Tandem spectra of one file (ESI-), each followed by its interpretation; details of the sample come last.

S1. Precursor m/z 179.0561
179.0564 999 C6H11O6- (precursor)
87.0090 858 C3H3O3- (C3H8O3 lost)
161.0455 357 C6H9O5- (H2O lost)
80.0686 189
Assignment: Ion C6H11O6-, likely [M-H]- of C6H12O6; structure open. RT = 0.4 min Energy setting: 30.
Ranked candidates for C6H12O6 [M-H]-: myo-Inositol, OC1C(O)C(O)C(O)C(O)C1O: 34% | none of these: 66%

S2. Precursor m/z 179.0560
87.0088 999 C3H3O3- (C3H8O3 lost)
161.0455 990 C6H9O5- (H2O lost)
179.0568 953 C6H11O6- (precursor)
99.0092 323 C4H3O3- (C2H8O3 lost)
150.8889 318
83.8911 283
Assignment: Ion C6H11O6-, likely [M-H]- of C6H12O6; structure open. RT = 0.3 min Energy setting: 30.
Ranked candidates for C6H12O6 [M-H]-: myo-Inositol, OC1C(O)C(O)C(O)C(O)C1O: 34% | none of these: 66%

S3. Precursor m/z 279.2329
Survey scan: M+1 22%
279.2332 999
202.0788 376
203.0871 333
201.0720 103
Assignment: Ion formula probably C18H31O2-. RT = 0.5 min Energy setting: 40.

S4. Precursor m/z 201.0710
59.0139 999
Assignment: Ion formula probably C16H9-. Possibly formed in the source. Some main peaks are unassigned, so the spectrum may be mixed. The spectrum may be mixed. RT = 0.4 min Energy setting: 40.

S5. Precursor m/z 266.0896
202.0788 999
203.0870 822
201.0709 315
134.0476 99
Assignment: Ion formula probably C10H12N5O4-. Some main peaks are unassigned, so the spectrum may be mixed. RT = 0.5 min Energy setting: 50.

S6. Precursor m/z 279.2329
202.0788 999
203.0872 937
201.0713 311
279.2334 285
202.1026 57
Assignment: Ion formula probably C18H31O2-. Some main peaks are unassigned, so the spectrum may be mixed. RT = 0.3 min Energy setting: 40.

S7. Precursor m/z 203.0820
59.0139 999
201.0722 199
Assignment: Low-mass fragments fit 59.0139 C2H3O2-. Formula candidates: C11H11N2O2- 0.18. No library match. The spectrum may be mixed. RT = 0.2 min Energy setting: 60.

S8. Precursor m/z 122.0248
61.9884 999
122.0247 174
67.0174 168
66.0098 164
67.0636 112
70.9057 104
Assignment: Ion formula probably C6H4NO2-. Some main peaks are unassigned, so the spectrum may be mixed. The spectrum may be mixed. RT = 0.4 min Energy setting: 70.

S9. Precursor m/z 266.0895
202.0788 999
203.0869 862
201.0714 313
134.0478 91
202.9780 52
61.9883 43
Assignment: Ion formula probably C10H12N5O4-. Some main peaks are unassigned, so the spectrum may be mixed. RT = 0.2 min Energy setting: 50.

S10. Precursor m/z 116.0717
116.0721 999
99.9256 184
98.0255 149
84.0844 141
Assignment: Composition C5H10NO2-; not identified further. The spectrum may be mixed. RT = 0.3 min Energy setting: 30.

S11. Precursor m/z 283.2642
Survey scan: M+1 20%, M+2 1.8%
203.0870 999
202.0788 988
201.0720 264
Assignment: Composition C18H35O2-; not identified further. Some main peaks are unassigned, so the spectrum may be mixed. RT = 0.4 min Energy setting: 40.

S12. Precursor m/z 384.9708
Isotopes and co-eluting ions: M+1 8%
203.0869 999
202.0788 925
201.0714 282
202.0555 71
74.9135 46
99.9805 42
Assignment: Formula candidates: C16H11Cl2O5S- 0.18. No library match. RT = 0.3 min Energy setting: 40.

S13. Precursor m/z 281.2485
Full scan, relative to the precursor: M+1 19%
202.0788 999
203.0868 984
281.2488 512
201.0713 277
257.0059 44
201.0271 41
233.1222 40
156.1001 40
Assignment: Composition C18H33O2-; not identified further. Some main peaks are unassigned, so the spectrum may be mixed. RT = 0.3 min Energy setting: 40.

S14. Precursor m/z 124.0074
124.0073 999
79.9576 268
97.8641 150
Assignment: Ion C2H6NO3S-, likely [M-H]- of C2H7NO3S; structure open. This scan alone may not settle the call. The spectrum may be mixed. RT = 0.3 min Energy setting: 30.
Ranked candidates for C2H7NO3S [M-H]-: Taurine, NCCS(=O)(=O)O: 39% | dimethylsulfamic acid, CN(C)S(=O)(=O)O: 4% | ethylsulfamic acid, CCNS(=O)(=O)O: 3% | 1-aminoethanesulfonic acid, CC(N)S(=O)(=O)O: 3% | none of these: 51%

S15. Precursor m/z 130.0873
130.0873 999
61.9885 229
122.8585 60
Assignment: Ion formula probably C6H12NO2-. This scan alone may not settle the call. RT = 0.3 min Energy setting: 20.

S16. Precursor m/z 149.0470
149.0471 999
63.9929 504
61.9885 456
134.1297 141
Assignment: Ion formula probably C6H5N4O-. RT = 0.4 min Energy setting: 10.

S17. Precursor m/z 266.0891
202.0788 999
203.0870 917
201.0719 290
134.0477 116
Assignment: Ion formula probably C10H12N5O4-. Some main peaks are unassigned, so the spectrum may be mixed. RT = 0.3 min Energy setting: 50.

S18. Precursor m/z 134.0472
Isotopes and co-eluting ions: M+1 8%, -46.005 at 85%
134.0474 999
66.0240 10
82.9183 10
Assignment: Composition C5H4N5-; not identified further. This scan alone may not settle the call. RT = 0.4 min Energy setting: 10.

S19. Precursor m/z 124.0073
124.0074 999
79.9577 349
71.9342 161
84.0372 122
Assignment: Tentatively Taurine, NCCS(=O)(=O)O (C2H7NO3S, [M-H]-). RT = 0.5 min Energy setting: 30.
Ranked candidates for C2H7NO3S [M-H]-: Taurine, NCCS(=O)(=O)O: 51% | N-hydroxyethanesulfonimidic acid, CCS(=O)(O)=NO: 5% | dimethylsulfamic acid, CN(C)S(=O)(=O)O: 3% | none of these: 41%

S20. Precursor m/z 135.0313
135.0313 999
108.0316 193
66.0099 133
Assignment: Ion formula probably C5H3N4O-. The spectrum may be mixed. RT = 0.3 min Energy setting: 10.

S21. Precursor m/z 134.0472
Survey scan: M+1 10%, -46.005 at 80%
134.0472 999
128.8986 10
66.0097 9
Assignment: Composition C5H4N5-; not identified further. This scan alone may not settle the call. RT = 0.3 min Energy setting: 10.

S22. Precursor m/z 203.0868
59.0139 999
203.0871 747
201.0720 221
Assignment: Composition C16H11-; not identified further. Possibly formed in the source. The spectrum may be mixed. RT = 0.3 min Energy setting: 40.

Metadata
Instrument: Thermo Orbitrap Exploris 120
Method: QC scan range m/z 70-1050
Run type: pooled QC
Sample: chromatography: HILIC; Atlantis Premier BEH Z-HILIC Column (2.1 × 100 mm, 1.7 μm); material: Colon
Dataset: Untargeted metabolomics of the colon tissues from TIGARf/f mice and TIGARf/fVil1-Cre mice
